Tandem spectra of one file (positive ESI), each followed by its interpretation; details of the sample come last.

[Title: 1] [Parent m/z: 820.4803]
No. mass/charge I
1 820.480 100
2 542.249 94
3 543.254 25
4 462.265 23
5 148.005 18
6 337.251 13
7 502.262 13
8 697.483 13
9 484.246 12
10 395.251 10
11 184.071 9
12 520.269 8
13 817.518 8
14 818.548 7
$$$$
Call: Tentative composition C36H78NaO14P2+. What was isolated is the M+1 isotope of that ion. Elutes at 8.5 min.

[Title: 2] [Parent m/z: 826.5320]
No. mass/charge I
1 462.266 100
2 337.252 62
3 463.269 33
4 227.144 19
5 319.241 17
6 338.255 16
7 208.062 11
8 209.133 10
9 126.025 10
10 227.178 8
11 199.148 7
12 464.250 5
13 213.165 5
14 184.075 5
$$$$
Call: Tentative composition C48H77NO8P+. This scan alone may not settle the call. Confidence 0.74. Elutes at 8.7 min.
Peaks: m/z 199.148 C15H19+ | m/z 208.062 C10H10NO4+ | m/z 209.133 C16H17+ | m/z 213.165 C16H21+ | m/z 227.144 C16H19O+ | m/z 227.178 C17H23+ | m/z 462.266 C29H36NO4+

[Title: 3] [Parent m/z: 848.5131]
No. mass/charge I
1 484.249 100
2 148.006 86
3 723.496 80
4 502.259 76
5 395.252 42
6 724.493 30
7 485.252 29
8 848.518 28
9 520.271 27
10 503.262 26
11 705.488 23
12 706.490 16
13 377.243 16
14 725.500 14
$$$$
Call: Tentative composition C48H76NNaO8P+. This ion alone may not settle the call. Confidence 0.64. Elutes at 8.7 min.

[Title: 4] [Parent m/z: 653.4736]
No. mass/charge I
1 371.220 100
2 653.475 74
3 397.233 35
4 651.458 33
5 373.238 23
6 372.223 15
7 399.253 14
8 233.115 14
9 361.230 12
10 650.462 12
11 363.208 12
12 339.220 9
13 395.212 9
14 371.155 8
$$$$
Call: Tentative composition C39H66NaO6+. This ion alone may not settle the call. Confidence 0.76. Elutes at 8.8 min.
Peaks: m/z 397.233 C23H34NaO4+ | m/z 653.475 C39H66NaO6+ precursor

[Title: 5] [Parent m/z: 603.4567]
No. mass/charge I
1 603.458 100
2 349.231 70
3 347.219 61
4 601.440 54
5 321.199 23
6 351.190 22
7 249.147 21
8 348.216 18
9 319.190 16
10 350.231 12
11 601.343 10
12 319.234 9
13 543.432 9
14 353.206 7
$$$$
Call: Tentative composition C35H64NaO6+. Elutes at 8.8 min.
Peaks: m/z 347.219 C19H32NaO4+ | m/z 349.231 C19H34NaO4+ | m/z 543.432 C33H60NaO4+ (C2H4O2 lost) | m/z 603.458 C35H64NaO6+ precursor

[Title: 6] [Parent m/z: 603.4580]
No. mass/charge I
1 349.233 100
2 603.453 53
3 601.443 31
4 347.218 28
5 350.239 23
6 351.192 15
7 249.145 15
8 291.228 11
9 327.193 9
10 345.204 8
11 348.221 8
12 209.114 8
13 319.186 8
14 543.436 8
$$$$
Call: Tentative composition C35H64NaO6+. Confidence 0.52. Elutes at 8.9 min.
Peaks: m/z 209.114 C10H18NaO3+ | m/z 249.145 C13H22NaO3+ | m/z 291.228 C17H32NaO2+ | m/z 319.186 C17H28NaO4+ | m/z 345.204 C19H30NaO4+ | m/z 347.218 C19H32NaO4+ | m/z 349.233 C19H34NaO4+ | m/z 543.436 C33H60NaO4+ (C2H4O2 lost) | m/z 603.453 C35H64NaO6+ precursor

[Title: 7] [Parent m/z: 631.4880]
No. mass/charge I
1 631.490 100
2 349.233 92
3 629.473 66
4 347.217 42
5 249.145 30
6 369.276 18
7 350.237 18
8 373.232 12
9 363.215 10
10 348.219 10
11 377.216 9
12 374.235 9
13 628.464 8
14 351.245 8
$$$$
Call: Tentative composition C39H67O6+. This scan alone may not settle the call. Elutes at 8.9 min.

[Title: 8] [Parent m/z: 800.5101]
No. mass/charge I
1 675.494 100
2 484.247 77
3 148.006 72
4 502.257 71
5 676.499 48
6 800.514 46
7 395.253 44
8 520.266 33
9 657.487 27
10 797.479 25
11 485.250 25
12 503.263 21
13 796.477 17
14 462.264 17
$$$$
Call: Tentatively the lipid PC 36:6 (C44H76NO8P, [M+Na]+). This scan alone may not settle the call. Confidence 0.63. Elutes at 8.9 min.

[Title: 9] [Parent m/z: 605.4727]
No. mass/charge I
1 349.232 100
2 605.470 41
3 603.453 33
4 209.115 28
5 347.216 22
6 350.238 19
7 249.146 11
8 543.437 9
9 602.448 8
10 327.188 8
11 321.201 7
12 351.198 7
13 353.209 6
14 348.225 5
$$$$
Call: Tentative composition C35H66NaO6+. This scan alone may not settle the call. Confidence 0.75. Elutes at 8.9 min.
Peaks: m/z 209.115 C10H18NaO3+ | m/z 321.201 C17H30NaO4+ | m/z 347.216 C19H32NaO4+ | m/z 349.232 C19H34NaO4+ | m/z 605.470 C35H66NaO6+ precursor

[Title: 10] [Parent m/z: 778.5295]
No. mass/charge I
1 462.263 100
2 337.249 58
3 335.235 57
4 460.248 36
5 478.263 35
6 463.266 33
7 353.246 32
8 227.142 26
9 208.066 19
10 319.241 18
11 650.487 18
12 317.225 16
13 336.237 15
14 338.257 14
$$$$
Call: Tentatively the lipid PC 36:6 (C44H76NO8P, [M+H]+). This scan alone may not settle the call. Confidence 0.61. Elutes at 9.0 min.
Peaks: m/z 460.248 C22H39NO7P+ | m/z 462.263 C22H41NO7P+ | m/z 650.487 C38H69NO5P+ (C6H8O3 lost)

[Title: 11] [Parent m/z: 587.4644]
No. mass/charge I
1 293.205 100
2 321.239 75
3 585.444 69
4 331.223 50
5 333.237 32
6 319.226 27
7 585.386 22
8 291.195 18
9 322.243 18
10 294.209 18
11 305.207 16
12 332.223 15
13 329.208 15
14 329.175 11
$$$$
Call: Tentative composition C35H64NaO5+. This ion alone may not settle the call. Elutes at 9.0 min.

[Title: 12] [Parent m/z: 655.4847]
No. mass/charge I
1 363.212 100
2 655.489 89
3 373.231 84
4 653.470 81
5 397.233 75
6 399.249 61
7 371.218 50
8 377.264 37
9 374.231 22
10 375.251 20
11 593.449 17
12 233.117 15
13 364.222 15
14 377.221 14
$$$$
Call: Tentative composition C39H68NaO6+. Elutes at 9.0 min.
Peaks: m/z 233.117 C14H17O3+ | m/z 363.212 C19H32NaO5+ | m/z 371.218 C21H32NaO4+ | m/z 373.231 C21H34NaO4+ | m/z 377.264 C21H38NaO4+ | m/z 397.233 C23H34NaO4+ | m/z 399.249 C23H36NaO4+ | m/z 593.449 C37H62NaO4+ (C2H6O2 lost) | m/z 655.489 C39H68NaO6+ precursor

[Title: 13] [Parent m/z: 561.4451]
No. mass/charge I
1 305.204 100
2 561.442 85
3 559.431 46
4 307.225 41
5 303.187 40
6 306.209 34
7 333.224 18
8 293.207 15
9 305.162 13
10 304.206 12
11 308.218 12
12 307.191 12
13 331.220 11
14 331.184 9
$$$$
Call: Ranked ion formulas (unconfirmed): C30H61N2O7+ (score 0.16, explains 93%). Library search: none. Elutes at 9.2 min.

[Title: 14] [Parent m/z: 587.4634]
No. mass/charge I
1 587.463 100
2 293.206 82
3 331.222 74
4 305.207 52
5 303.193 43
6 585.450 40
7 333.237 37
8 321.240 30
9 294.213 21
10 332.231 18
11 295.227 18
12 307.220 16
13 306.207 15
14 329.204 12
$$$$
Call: C35H64NaO5+; most likely C35H64O5 as [M+Na]+. No structure assigned. This scan alone may not settle the call. Confidence 0.75. Elutes at 9.2 min.
Peaks: m/z 293.206 C16H30NaO3+ | m/z 295.227 C18H31O3+ | m/z 305.207 C17H30NaO3+ | m/z 331.222 C19H32NaO3+ | m/z 333.237 C19H34NaO3+ | m/z 587.463 C35H64NaO5+ precursor

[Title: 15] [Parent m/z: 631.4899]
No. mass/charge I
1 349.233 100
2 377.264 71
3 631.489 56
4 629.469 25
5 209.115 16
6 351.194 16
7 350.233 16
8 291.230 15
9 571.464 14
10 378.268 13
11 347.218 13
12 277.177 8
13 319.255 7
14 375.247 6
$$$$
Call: Tentative composition C37H68NaO6+. Elutes at 9.2 min.
Peaks: m/z 347.218 C19H32NaO4+ | m/z 349.233 C19H34NaO4+ | m/z 375.247 C21H36NaO4+ | m/z 377.264 C21H38NaO4+ | m/z 571.464 C35H64NaO4+ (C2H4O2 lost) | m/z 631.489 C37H68NaO6+ precursor

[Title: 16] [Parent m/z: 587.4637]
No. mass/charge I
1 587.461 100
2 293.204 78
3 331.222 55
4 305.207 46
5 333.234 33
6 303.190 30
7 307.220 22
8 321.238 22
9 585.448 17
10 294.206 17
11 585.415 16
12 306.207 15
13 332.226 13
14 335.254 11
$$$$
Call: Tentative composition C35H64NaO5+. This scan alone may not settle the call. Elutes at 9.3 min.

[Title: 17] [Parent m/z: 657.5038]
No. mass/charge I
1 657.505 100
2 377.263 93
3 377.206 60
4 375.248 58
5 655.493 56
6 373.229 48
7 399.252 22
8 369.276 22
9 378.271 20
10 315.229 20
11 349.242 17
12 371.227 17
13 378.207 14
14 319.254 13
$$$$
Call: Tentative composition C39H70NaO6+. Elutes at 9.3 min.
Peaks: m/z 369.276 C23H38NaO2+ | m/z 375.248 C21H36NaO4+ | m/z 377.263 C21H38NaO4+ | m/z 399.252 C23H36NaO4+ | m/z 657.505 C39H70NaO6+ precursor

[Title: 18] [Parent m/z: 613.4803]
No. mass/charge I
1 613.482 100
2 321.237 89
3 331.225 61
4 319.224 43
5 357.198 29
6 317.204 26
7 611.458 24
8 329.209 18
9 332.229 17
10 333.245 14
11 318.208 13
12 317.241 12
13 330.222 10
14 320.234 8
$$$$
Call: Tentative composition C39H65O5+. This scan alone may not settle the call. Elutes at 9.3 min.

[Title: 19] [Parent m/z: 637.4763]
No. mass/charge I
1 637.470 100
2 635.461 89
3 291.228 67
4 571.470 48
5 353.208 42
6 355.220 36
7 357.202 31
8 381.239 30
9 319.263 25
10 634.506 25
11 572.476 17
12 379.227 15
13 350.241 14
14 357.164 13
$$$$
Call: Ranked ion formulas (unconfirmed): C36H65N2O7+ (score 0.09, explains 87%). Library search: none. Elutes at 9.3 min.

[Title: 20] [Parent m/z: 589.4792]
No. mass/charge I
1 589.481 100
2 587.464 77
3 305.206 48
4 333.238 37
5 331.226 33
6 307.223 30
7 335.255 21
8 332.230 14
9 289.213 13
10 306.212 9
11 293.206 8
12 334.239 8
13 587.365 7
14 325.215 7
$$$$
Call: Tentative composition C37H65O5+. This ion alone may not settle the call. Elutes at 9.3 min.

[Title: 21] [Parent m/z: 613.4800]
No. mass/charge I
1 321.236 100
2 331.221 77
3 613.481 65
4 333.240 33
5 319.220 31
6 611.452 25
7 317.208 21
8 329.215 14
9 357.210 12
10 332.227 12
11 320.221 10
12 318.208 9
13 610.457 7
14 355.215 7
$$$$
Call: Tentative composition C39H65O5+. This scan alone may not settle the call. Some main peaks are unassigned, so the spectrum may be mixed. Elutes at 9.3 min.

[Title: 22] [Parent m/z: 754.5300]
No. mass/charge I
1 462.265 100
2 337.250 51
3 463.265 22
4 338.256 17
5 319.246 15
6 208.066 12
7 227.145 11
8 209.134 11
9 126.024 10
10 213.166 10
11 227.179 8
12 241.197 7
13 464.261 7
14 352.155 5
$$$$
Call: Tentative composition C42H76NO8S+. Confidence 0.83. Elutes at 9.4 min.
Peaks: m/z 213.166 C13H25S+ | m/z 227.179 C17H23+ | m/z 241.197 C15H29S+ | m/z 337.250 C24H33O+ | m/z 463.265 C26H39O7+ | m/z 464.261 C25H38NO7+

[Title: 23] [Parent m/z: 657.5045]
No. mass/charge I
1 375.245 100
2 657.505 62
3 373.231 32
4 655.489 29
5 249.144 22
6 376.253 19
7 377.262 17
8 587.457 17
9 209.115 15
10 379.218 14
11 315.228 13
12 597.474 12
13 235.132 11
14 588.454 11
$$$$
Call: Tentative composition C39H70NaO6+. This scan alone may not settle the call. Elutes at 9.5 min.

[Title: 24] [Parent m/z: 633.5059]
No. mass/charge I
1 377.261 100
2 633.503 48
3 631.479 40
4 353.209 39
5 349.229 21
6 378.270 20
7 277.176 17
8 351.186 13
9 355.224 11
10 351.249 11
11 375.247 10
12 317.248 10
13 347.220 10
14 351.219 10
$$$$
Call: Tentatively the lipid HexCer 28:1;O2 (C34H65NO8, [M+NH4]+). This scan alone may not settle the call. Confidence 0.69. Elutes at 9.6 min.
Peaks: m/z 277.176 C12H25N2O5+ | m/z 317.248 C21H33O2+ | m/z 351.249 C16H35N2O6+ | m/z 375.247 C18H35N2O6+ | m/z 377.261 C18H37N2O6+ | m/z 633.503 C34H69N2O8+ precursor

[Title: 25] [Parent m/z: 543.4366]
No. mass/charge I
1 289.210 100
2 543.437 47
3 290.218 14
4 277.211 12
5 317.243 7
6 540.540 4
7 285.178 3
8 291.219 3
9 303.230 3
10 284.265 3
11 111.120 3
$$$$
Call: Ranked ion formulas (unconfirmed): C30H59N2O6+ (score 0.15, explains 83%). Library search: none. Elutes at 9.6 min.

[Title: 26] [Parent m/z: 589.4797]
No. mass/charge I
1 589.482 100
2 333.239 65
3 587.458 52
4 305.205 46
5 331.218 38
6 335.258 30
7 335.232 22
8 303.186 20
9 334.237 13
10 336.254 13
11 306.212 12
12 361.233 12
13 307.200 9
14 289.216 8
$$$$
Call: The ion is C35H66NaO5+. This scan alone may not settle the call. Elutes at 9.7 min.

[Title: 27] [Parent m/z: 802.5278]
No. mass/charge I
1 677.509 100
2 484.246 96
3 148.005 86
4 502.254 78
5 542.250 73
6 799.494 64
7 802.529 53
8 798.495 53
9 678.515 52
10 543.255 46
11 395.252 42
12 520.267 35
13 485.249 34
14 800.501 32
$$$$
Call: C44H77NNaO8S+; most likely C44H77NO8S as [M+Na]+. No structure assigned. Confidence 0.75. Elutes at 9.7 min.
Chance of each structure for C44H77NO8S [M+Na]+: CCCCCCCCC=CCCCCCCCC(=O)OC1CCC2(C)C(C1)CC(O)C1C2CC(O)C2(C)C(C(C)CCC(=O)NCCS(=O)(=O)O)CCC12 (in silico) 0.22 | something else 0.78
Peaks: m/z 148.005 C4H6NO3S+ | m/z 395.252 C24H36NaO3+ | m/z 802.529 C44H77NNaO8S+ precursor

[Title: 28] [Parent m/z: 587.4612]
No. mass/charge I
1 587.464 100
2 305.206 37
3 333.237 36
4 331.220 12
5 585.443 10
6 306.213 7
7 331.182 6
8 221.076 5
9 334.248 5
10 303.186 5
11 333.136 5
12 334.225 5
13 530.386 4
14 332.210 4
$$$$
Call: C35H64NaO5+; most likely C35H64O5 as [M+Na]+. No structure assigned. Confidence 0.76. Elutes at 9.7 min.
Peaks: m/z 221.076 C10H14NaO4+ | m/z 305.206 C17H30NaO3+ | m/z 333.237 C19H34NaO3+ | m/z 587.464 C35H64NaO5+ precursor

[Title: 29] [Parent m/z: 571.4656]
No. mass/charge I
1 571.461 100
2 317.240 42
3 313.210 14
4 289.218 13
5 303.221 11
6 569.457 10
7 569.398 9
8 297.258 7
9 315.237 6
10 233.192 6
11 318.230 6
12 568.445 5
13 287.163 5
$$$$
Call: Ranked ion formulas (unconfirmed): C32H63N2O6+ (score 0.18, explains 92%). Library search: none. Elutes at 10.0 min.

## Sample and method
Source given for the study: animalia
Instrument: maXis
Preparation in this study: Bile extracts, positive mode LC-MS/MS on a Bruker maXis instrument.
Material: bile
Method: positive mode LC-MS/MS, maXis
Project: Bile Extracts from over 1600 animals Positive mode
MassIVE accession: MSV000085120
